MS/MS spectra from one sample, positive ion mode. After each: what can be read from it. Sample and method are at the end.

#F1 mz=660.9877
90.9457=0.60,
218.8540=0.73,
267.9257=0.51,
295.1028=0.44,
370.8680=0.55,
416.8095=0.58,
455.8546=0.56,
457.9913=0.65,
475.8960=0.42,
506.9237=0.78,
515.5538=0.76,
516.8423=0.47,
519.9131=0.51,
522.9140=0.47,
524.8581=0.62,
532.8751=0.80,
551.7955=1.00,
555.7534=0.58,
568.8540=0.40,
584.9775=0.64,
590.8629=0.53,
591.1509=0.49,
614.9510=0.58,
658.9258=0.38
Reads as inorganic or metal-containing ion. (p = 0.65). RT 0.6 min.

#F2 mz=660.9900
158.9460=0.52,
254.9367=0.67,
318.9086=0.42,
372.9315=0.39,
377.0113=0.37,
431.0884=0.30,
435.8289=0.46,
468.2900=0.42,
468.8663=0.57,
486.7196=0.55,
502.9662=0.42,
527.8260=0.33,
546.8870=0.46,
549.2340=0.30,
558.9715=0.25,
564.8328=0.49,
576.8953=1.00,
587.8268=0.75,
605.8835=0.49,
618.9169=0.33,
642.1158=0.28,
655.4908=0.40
Reads as inorganic or metal-containing ion. (p = 0.65). RT 0.7 min.

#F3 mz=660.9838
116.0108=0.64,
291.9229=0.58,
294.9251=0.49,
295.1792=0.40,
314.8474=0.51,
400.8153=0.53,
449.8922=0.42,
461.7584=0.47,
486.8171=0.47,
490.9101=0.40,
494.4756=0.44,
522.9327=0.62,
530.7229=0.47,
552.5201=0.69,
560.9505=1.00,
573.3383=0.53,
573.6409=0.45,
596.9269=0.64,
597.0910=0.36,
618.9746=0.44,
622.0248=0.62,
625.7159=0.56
Reads as inorganic or metal-containing ion. (p = 0.65). RT 0.9 min.

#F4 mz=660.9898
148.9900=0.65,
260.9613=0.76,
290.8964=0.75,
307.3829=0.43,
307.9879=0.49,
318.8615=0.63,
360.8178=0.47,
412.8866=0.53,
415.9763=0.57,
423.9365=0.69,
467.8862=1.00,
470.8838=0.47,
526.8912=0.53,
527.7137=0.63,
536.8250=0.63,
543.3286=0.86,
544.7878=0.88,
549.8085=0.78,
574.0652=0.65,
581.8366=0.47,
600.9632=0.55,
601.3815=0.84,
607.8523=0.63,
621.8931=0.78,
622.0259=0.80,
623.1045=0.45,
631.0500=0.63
Reads as inorganic or metal-containing ion. (p = 0.65). RT 1.6 min.

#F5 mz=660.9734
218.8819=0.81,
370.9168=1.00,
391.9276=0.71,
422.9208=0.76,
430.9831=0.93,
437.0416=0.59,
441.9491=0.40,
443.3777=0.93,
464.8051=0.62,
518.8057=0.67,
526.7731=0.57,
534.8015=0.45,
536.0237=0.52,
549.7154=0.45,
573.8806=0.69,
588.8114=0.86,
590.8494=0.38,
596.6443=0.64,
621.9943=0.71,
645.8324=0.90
Reads as inorganic or metal-containing ion. (p = 0.65). RT 1.7 min.

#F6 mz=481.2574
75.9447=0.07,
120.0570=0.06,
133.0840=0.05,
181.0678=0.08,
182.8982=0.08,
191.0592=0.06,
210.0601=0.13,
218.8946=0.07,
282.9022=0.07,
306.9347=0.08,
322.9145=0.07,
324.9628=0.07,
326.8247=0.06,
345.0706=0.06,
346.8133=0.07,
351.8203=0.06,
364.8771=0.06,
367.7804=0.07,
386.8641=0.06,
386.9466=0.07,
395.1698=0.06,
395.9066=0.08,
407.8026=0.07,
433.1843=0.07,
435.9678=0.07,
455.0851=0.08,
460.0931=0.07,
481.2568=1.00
Tentative composition C27H38NaO6+. Another ion of the same compound would help confirm this. RT 2.6 min.

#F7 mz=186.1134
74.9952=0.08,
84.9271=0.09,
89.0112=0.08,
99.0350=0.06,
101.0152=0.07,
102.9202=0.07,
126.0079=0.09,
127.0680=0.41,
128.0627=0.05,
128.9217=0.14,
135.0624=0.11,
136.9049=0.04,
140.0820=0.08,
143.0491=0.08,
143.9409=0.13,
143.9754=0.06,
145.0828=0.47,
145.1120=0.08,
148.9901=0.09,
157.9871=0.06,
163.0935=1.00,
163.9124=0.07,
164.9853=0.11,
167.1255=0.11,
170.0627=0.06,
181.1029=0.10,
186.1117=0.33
Tentative composition C9H16NO3+. Some main peaks are unassigned, so the spectrum may be mixed. RT 3.8 min.

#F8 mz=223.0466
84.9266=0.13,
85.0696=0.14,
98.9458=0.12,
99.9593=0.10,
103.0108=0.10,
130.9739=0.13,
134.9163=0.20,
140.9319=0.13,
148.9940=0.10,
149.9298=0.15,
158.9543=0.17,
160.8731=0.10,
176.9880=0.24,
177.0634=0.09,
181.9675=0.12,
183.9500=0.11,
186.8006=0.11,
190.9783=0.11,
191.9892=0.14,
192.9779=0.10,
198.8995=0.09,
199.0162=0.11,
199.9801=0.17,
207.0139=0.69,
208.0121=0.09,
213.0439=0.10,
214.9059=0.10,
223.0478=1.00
Reads as inorganic or metal-containing ion. (p = 0.65). RT 4.2 min.

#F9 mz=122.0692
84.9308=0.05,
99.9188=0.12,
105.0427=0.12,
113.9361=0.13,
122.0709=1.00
Reads as inorganic or metal-containing ion. This scan alone may not settle the call. (p = 0.78). RT 4.7 min.

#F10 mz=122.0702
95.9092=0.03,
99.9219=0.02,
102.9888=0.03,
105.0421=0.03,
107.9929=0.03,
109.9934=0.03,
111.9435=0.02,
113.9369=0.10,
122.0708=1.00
Reads as inorganic or metal-containing ion. This scan alone may not settle the call. (p = 0.72). RT 4.8 min.

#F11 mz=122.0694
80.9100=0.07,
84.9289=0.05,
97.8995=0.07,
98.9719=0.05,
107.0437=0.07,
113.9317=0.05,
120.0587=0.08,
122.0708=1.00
Reads as inorganic or metal-containing ion. This scan alone may not settle the call. (p = 0.76). RT 4.8 min.

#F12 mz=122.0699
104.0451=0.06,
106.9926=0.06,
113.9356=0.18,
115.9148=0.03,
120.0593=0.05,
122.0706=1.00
Reads as inorganic or metal-containing ion. This scan alone may not settle the call. (p = 0.69). RT 4.9 min.

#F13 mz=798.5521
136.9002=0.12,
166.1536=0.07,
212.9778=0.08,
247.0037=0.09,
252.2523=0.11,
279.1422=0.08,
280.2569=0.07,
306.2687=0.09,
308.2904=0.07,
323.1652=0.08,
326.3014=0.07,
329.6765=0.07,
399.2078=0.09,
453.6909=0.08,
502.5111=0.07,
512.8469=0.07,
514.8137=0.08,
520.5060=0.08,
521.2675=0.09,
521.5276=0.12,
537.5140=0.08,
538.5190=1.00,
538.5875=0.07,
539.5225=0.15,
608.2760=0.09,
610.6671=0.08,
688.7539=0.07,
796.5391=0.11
A weak lead: PI-Cer 34:0;O3, C40H80NO12P, [M+H]+. (p = 0.57). RT 6.4 min.
Peak formulas, by exact mass: 538.5190 = C34H68NO3+; 521.5276 = C35H69O2+; 520.5060 = C34H66NO2+; 399.2078 = C24H32O3P+; 323.1652 = C21H23O3+

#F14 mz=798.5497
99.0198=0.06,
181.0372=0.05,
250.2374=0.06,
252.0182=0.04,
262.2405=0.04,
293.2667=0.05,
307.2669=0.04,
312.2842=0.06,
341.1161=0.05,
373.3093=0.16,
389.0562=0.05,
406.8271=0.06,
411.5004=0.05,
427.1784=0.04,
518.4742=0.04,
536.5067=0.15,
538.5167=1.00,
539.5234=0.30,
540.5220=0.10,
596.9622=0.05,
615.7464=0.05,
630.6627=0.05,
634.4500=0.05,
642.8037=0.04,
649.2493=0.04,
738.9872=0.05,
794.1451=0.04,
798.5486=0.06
Likely the lipid PI-Cer 34:0;O3 (C40H80NO12P, [M+H]+). This scan alone may not settle the call. (p = 0.71). RT 6.5 min.
Peak formulas, by exact mass: 798.5486 = C40H81NO12P+ (precursor); 538.5167 = C34H68NO3+; 373.3093 = C25H41O2+; 99.0198 = CH8O3P+

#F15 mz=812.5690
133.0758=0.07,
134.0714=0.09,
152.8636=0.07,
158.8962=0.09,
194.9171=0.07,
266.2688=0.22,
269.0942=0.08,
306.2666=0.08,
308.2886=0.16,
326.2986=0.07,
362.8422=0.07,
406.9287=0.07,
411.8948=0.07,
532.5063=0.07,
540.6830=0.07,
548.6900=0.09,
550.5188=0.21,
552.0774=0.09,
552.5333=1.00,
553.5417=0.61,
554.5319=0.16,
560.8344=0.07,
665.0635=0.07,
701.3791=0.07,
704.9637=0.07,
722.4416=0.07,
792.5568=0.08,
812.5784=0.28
Tentative composition C41H83NO12P+. Class: Sphingolipids. (p = 0.59). RT 6.5 min.
Peak formulas, by exact mass: 554.5319 = C38H68NO+; 552.5333 = C35H70NO3+; 550.5188 = C35H68NO3+; 532.5063 = C35H66NO2+; 269.0942 = C13H18O4P+

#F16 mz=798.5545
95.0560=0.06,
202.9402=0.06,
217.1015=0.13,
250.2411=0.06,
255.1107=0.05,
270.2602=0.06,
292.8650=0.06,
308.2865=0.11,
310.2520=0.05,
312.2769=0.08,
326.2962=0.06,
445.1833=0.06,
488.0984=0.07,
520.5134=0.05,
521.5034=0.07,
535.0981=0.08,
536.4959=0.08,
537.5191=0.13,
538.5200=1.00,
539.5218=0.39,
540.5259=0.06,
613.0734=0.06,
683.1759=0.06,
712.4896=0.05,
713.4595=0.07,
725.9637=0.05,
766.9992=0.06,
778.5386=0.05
A weak lead: PI-Cer 34:0;O3, C40H80NO12P, [M+H]+. (p = 0.59). RT 6.6 min.
Peak formulas, by exact mass: 713.4595 = C35H70O12P+ loss of C5H11N; 712.4896 = C39H71NO8P+ loss of CH10O4; 538.5200 = C34H68NO3+; 445.1833 = C17H34O11P+; 217.1015 = C17H13+

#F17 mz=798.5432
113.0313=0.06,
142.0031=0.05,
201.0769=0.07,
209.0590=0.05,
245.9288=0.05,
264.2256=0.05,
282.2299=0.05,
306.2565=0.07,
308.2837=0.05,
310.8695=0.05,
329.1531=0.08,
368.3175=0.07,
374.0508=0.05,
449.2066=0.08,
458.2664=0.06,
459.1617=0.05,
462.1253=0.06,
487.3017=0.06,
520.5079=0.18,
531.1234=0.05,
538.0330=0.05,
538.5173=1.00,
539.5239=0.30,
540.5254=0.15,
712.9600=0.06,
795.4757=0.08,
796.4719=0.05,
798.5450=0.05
Likely the lipid SHexCer 34:0;O3 (C40H79NO12S, [M+H]+). (p = 0.74). RT 6.7 min.
Peak formulas, by exact mass: 798.5450 = C40H80NO12S+ (precursor); 539.5239 = C35H71OS+; 538.5173 = C34H68NO3+; 520.5079 = C34H66NO2+; 449.2066 = C17H37O11S+; 368.3175 = C22H42NO3+; 329.1531 = C23H21O2+; 209.0590 = C14H9O2+

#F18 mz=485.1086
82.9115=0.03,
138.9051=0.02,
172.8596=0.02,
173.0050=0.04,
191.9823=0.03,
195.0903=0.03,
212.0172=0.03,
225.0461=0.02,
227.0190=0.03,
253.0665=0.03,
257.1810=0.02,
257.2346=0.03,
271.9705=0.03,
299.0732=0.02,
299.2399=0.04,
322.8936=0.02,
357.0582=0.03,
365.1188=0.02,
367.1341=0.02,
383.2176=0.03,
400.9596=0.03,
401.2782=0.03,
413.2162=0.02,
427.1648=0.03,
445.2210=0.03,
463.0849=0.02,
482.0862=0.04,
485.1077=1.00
Tentative composition C22H22NaO11+. This scan alone may not settle the call. RT 6.8 min.

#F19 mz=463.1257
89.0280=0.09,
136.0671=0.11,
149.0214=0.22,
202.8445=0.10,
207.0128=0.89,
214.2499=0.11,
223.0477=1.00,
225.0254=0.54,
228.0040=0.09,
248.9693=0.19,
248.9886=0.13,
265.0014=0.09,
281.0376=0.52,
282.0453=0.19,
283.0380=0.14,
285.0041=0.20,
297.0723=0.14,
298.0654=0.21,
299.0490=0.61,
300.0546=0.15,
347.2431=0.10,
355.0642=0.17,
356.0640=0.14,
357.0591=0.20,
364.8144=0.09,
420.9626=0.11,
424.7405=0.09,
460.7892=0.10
Tentative composition C22H23O11+. Another ion of the same compound would help confirm this. Some main peaks are unassigned, so the spectrum may be mixed. RT 6.8 min.

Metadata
Instrument: maXis
Study design: Evaluation of a fecal sampling kit by LC-MS, comparing swab storage solutions of 95% versus 100% ethanol. Kit components (swabs, solutions) and solvents were run as blanks alongside human fecal swab samples.
Run type: blank
Dataset: 20200205 FecalKit LCMS Evaluation
Keywords: fecal, swabs
